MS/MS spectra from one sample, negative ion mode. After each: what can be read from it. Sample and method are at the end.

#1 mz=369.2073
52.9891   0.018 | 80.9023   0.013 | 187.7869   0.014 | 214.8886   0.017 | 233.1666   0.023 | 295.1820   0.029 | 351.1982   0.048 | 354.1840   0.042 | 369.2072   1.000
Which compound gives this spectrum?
Best ion formula, uncertain: C23H29O4-. This scan alone may not settle the call. The spectrum may be mixed. Observed at 2.4 min. CE 21.5.

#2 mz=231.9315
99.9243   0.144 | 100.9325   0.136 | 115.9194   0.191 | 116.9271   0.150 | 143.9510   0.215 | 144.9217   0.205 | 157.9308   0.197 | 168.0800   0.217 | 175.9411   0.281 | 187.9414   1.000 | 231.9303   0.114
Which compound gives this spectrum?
Likely inorganic or metal-containing ion. Confidence 0.80. The spectrum may be mixed. Observed at 2.4 min. CE 21.5.

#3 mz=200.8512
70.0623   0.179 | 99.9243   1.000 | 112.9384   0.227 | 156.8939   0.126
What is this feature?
Likely inorganic or metal-containing ion. This scan alone may not settle the call. Confidence 0.78. The spectrum may be mixed. Observed at 2.4 min. CE 21.5.

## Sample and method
Source: Solanum lycopersicum
Acquired on: Thermo Q Exactive Plus Orbitrap
Study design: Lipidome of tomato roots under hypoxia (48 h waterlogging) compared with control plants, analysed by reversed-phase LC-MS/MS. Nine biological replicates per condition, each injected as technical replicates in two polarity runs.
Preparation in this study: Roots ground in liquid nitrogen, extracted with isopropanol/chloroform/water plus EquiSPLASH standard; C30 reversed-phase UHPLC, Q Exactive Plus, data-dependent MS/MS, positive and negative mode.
Sample: material: roots; method: C30 reversed phase, negative mode; extract: isopropanol/chloroform/methanol lipid extraction; treatment: control (no waterlogging); strain: Moneymaker
Project: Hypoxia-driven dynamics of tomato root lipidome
